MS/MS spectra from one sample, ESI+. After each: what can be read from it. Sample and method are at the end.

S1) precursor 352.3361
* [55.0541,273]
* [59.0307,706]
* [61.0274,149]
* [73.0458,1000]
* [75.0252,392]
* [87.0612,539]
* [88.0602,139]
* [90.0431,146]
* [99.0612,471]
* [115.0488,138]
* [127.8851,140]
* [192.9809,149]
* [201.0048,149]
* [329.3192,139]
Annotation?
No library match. No confident formula. By mass alone: 115.0488 C4H7N2O2+, 61.0274 C2H5O2+, 55.0541 C4H7+. Retention time: 3.4 min.

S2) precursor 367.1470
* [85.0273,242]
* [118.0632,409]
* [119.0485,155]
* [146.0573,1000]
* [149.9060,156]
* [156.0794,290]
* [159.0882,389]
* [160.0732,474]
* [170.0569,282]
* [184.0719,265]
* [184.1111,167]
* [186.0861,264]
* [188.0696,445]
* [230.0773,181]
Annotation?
Ion formula C17H23N2O7+; adduct and structure open. (p = 0.99). Retention time: 3.7 min.
Fragment ions: m/z 230.0773 C10H14O6+•; m/z 188.0696 C11H10NO2+; m/z 184.1111 C13H14N+; m/z 184.0719 C9H12O4+•; m/z 170.0569 C8H10O4+•; m/z 156.0794 C11H10N+; m/z 119.0485 C8H7O+; m/z 118.0632 C8H8N+; m/z 85.0273 C4H5O2+

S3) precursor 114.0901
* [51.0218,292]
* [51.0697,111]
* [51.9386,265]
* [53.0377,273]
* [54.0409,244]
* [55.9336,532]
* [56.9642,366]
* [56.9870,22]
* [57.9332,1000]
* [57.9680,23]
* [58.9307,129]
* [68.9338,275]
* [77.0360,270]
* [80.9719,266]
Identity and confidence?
Ion formula probably C6H12NO+. This scan alone may not settle the call. Much of the strong signal is not assigned to this ion. Retention time: 3.3 min.

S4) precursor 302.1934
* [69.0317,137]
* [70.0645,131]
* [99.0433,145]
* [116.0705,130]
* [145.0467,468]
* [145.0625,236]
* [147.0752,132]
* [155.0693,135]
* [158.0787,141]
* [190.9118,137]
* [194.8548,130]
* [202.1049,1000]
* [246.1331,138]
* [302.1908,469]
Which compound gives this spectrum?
Ion formula probably C15H28NO5+. (p = 0.55). Retention time: 3.9 min.
Fragment ions: m/z 302.1908 C15H28NO5+ (precursor); m/z 246.1331 C11H20NO5+ loss of C4H8; m/z 202.1049 C9H16NO4+; m/z 155.0693 C8H11O3+; m/z 145.0625 C10H9O+; m/z 116.0705 C5H10NO2+; m/z 99.0433 C5H7O2+; m/z 70.0645 C4H8N+
Structure candidates for C15H27NO5 [M+H]+, most likely first: 20% CC1(C)CC(O)CC(C)(C)N1CCOC(=O)CCC(=O)O; 3% CC1(C)CC(O)CC(C)(C)N1CCOC(=O)CCOC=O; 77% none of these

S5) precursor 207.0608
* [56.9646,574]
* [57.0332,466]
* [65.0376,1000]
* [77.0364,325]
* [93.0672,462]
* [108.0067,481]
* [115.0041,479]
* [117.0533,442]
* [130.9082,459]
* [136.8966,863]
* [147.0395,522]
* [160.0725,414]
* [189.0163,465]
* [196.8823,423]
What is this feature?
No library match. No confident formula. Losses from the precursor: C2H4O2 to 147.0395. By mass alone: 117.0533 C5H9O3+, 65.0376 C5H5+, 57.0332 C3H5O+. Retention time: 3.5 min.

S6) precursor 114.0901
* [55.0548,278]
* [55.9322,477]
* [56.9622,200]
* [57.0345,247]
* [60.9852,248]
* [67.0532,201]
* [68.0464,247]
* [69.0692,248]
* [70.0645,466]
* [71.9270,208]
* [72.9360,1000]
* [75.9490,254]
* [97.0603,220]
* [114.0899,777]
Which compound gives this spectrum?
C6H12NO+; most likely C6H11NO as [M+H]+. No structure assigned. Much of the strong signal is not assigned to this ion. Retention time: 3.3 min.

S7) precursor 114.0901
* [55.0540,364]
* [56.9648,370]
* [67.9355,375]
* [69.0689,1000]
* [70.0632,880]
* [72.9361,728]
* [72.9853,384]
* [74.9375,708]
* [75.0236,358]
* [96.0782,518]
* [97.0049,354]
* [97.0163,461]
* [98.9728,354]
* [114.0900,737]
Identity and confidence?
Ion formula C6H12NO+; adduct and structure open. Much of the strong signal is not assigned to this ion. Retention time: 3.6 min.

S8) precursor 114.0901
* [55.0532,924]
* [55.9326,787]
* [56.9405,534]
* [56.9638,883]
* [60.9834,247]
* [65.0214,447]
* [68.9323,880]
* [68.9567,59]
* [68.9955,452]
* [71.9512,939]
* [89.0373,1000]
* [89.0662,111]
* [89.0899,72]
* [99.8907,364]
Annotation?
Ion formula probably C6H12NO+. Much of the strong signal is not assigned to this ion. Retention time: 3.6 min.

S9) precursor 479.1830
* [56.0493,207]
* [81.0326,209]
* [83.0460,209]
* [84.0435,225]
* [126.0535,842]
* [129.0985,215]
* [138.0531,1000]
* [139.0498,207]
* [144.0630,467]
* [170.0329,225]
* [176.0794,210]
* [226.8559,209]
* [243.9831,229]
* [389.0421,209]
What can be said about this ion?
Ion formula probably C19H31N2O12+. (p = 0.62). Retention time: 3.1 min.
Fragment ions: m/z 139.0498 C6H7N2O2+; m/z 138.0531 C7H8NO2+; m/z 126.0535 C6H8NO2+; m/z 84.0435 C4H6NO+; m/z 81.0326 C5H5O+; m/z 56.0493 C3H6N+

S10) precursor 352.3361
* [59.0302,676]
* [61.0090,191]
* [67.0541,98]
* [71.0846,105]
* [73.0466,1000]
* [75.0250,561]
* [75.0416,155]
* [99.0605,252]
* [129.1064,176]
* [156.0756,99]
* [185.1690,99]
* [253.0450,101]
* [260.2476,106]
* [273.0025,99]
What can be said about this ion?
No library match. No confident formula. By mass alone: 71.0846 C5H11+, 67.0541 C5H7+. Retention time: 3.6 min.

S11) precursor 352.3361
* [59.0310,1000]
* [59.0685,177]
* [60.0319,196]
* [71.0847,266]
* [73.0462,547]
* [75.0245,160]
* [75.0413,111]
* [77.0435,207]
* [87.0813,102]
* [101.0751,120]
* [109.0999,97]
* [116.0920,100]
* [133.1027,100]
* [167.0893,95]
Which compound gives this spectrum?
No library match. No confident formula. By mass alone: 109.0999 C8H13+, 71.0847 C5H11+. Retention time: 3.8 min.

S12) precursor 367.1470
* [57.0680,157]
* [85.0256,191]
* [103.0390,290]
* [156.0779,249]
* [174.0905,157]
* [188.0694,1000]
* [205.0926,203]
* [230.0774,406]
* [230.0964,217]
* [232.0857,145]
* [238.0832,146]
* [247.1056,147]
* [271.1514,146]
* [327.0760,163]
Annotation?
C17H23N2O7+; most likely C17H22N2O7 as [M+H]+. No structure assigned. This scan alone may not settle the call. (p = 0.71). Retention time: 3.8 min.
Fragment ions: m/z 271.1514 C14H23O5+ loss of C3N2O2; m/z 247.1056 C13H15N2O3+; m/z 238.0832 C15H12NO2+; m/z 230.0774 C10H14O6+•; m/z 188.0694 C11H10NO2+; m/z 174.0905 C11H12NO+; m/z 103.0390 C4H7O3+

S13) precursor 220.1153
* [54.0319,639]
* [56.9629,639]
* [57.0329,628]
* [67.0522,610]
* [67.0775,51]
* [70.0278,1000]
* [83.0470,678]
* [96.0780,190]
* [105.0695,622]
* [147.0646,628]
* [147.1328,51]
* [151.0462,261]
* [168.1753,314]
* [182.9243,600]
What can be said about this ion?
Ion formula C9H18NO5+; adduct and structure open. This scan alone may not settle the call. Retention time: 3.3 min.

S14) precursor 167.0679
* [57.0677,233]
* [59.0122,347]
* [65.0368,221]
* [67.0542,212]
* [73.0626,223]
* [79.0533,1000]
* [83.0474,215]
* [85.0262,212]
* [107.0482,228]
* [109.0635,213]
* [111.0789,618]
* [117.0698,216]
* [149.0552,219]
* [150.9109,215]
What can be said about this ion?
Ion formula probably C9H11O3+. Retention time: 3.5 min.

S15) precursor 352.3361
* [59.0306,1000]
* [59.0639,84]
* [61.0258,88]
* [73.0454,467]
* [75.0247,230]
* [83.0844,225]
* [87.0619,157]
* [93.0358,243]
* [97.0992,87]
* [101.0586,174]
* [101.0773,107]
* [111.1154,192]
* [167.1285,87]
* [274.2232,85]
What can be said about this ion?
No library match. No confident formula. By mass alone: 111.1154 C8H15+, 83.0844 C6H11+. Retention time: 3.4 min.

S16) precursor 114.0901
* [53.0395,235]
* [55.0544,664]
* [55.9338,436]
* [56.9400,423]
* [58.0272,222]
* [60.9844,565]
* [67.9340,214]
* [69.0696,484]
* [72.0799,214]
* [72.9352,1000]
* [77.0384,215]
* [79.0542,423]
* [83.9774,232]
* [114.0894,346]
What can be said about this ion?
Ion formula probably C6H12NO+. This scan alone may not settle the call. Much of the strong signal is not assigned to this ion. Retention time: 3.8 min.

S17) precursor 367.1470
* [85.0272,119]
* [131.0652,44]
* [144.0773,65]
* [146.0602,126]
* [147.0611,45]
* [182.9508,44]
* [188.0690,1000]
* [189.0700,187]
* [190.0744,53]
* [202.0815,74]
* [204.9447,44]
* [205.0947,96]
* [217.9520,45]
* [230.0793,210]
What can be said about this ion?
[M+H]+ of C17H22N2O7; a weak lead is 1-beta-D-Glucopyranosyl-L-tryptophan, NC(Cc1cn(C2OC(CO)C(O)C(O)C2O)c2ccccc12)C(=O)O or something close to it. (p = 0.57). Retention time: 3.7 min.
Fragment ions: m/z 230.0793 C13H12NO3+; m/z 205.0947 C11H13N2O2+; m/z 188.0690 C11H10NO2+; m/z 85.0272 C4H5O2+
Structure candidates for C17H22N2O7 [M+H]+, most likely first: 29% Tryptophan 2-C-mannoside, NC(Cc1c(C2OC(CO)C(O)C(O)C2O)[nH]c2ccccc12)C(=O)O; 9% 1-beta-D-Glucopyranosyl-L-tryptophan, NC(Cc1cn(C2OC(CO)C(O)C(O)C2O)c2ccccc12)C(=O)O; 4% NC(Cc1c[nH]c2ccccc12)C(=O)OC1C(O)OC(CO)C(O)C1O; 58% none of these

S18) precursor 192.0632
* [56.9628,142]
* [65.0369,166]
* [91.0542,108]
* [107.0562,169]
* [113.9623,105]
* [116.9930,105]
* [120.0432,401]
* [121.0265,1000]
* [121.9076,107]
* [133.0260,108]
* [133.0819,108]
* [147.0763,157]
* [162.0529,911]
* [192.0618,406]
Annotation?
C10H10NO3+; most likely C10H9NO3 as [M+H]+. No structure assigned. This scan alone may not settle the call. (p = 0.75). Retention time: 3.6 min.
Fragment ions: m/z 192.0618 C10H10NO3+ (precursor); m/z 162.0529 C9H8NO2+ loss of CH2O; m/z 121.0265 C7H5O2+ loss of C3H5NO; m/z 120.0432 C7H6NO+ loss of C3H4O2; m/z 91.0542 C7H7+

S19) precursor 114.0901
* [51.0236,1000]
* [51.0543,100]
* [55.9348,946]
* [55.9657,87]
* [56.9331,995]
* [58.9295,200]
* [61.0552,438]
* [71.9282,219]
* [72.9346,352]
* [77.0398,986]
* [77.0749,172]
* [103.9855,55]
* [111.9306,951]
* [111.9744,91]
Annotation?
Ion formula probably C6H12NO+. This scan alone may not settle the call. Much of the strong signal is not assigned to this ion. Retention time: 3.2 min.

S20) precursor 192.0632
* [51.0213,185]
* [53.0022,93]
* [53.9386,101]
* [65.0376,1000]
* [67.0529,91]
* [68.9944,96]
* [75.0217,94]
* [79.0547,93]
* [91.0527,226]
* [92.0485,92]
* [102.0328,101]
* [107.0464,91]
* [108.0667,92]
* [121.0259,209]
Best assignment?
C10H10NO3+; most likely C10H9NO3 as [M+H]+. No structure assigned. This scan alone may not settle the call. (p = 0.76). Retention time: 3.6 min.
Fragment ions: m/z 102.0328 C7H4N+ loss of C3H6O3; m/z 92.0485 C6H6N+; m/z 91.0527 C7H7+; m/z 67.0529 C5H7+; m/z 65.0376 C5H5+; m/z 53.0022 C3HO+

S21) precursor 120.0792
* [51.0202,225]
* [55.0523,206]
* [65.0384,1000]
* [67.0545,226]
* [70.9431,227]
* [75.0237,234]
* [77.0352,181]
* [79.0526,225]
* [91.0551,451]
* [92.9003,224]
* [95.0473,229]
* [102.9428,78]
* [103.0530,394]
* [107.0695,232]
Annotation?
Ion formula C8H10N+; adduct and structure open. This scan alone may not settle the call. Retention time: 3.4 min.

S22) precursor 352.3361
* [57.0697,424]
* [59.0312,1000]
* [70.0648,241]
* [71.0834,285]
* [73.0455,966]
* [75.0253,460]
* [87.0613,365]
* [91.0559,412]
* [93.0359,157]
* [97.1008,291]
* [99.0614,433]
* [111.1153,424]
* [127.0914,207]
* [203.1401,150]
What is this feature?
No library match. No confident formula. By mass alone: 111.1153 C8H15+, 97.1008 C7H13+, 70.0648 C4H8N+, 57.0697 C4H9+. Retention time: 3.2 min.

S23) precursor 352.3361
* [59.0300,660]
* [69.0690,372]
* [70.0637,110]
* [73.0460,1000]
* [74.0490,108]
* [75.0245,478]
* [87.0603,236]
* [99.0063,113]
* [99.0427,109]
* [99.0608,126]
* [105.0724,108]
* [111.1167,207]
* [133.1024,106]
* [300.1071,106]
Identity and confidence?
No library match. No confident formula. By mass alone: 111.1167 C8H15+, 99.0063 C4H3O3+, 70.0637 C4H8N+, 69.0690 C5H9+. Retention time: 3.3 min.

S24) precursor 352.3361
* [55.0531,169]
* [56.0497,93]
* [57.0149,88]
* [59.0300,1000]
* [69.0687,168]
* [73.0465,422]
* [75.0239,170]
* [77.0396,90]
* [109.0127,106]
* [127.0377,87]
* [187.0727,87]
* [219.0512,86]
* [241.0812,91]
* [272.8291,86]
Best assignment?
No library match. No confident formula. By mass alone: 69.0687 C5H9+, 56.0497 C3H6N+, 55.0531 C4H7+. Retention time: 3.9 min.

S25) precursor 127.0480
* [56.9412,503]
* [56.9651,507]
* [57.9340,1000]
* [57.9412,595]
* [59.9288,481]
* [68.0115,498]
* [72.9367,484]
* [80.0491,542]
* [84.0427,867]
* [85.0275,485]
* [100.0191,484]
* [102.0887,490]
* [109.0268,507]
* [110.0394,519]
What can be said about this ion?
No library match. No confident formula. Losses from the precursor: HNCO to 84.0427. By mass alone: 85.0275 C4H5O2+, 80.0491 C5H6N+, 68.0115 C3H2NO+. Retention time: 3.2 min.

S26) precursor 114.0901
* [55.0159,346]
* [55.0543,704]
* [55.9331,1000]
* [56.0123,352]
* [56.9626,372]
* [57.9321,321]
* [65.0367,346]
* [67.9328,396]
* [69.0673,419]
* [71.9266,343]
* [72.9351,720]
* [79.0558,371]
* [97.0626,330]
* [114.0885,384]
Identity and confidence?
Ion formula C6H12NO+; adduct and structure open. This scan alone may not settle the call. Much of the strong signal is not assigned to this ion. Retention time: 3.9 min.

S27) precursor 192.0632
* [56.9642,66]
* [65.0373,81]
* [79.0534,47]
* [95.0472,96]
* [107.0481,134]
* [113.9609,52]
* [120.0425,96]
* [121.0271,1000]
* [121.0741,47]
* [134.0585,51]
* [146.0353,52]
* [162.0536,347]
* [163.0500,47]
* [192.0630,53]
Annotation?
Ion formula probably C10H10NO3+. (p = 0.59). Retention time: 3.7 min.
Fragment ions: m/z 192.0630 C10H10NO3+ (precursor); m/z 162.0536 C9H8NO2+ loss of CH2O; m/z 134.0585 C8H8NO+ loss of C2H2O2; m/z 121.0271 C7H5O2+ loss of C3H5NO; m/z 120.0425 C7H6NO+ loss of C3H4O2; m/z 107.0481 C7H7O+ loss of C3H3NO2; m/z 79.0534 C6H7+; m/z 65.0373 C5H5+

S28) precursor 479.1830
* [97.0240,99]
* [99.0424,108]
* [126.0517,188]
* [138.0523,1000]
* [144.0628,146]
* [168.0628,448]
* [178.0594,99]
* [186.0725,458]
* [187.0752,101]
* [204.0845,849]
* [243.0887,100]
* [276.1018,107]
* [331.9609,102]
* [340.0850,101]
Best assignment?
Ion formula C19H31N2O12+; adduct and structure open. This scan alone may not settle the call. Retention time: 3.1 min.

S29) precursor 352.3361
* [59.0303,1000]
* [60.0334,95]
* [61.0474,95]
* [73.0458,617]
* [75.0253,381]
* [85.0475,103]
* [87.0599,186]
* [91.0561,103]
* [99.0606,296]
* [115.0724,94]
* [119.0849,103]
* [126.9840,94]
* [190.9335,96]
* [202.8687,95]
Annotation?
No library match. No confident formula. By mass alone: 119.0849 C9H11+. Retention time: 3.5 min.

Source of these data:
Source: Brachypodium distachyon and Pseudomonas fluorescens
Mass spectrometer: 6520 Quadrupole Time-of-Flight LC/MS
Study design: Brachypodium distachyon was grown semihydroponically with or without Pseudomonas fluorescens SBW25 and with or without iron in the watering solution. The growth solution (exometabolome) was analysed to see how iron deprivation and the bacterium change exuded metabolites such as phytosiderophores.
Strain: Bd21 and SBW25
Material: plant growth solution
Data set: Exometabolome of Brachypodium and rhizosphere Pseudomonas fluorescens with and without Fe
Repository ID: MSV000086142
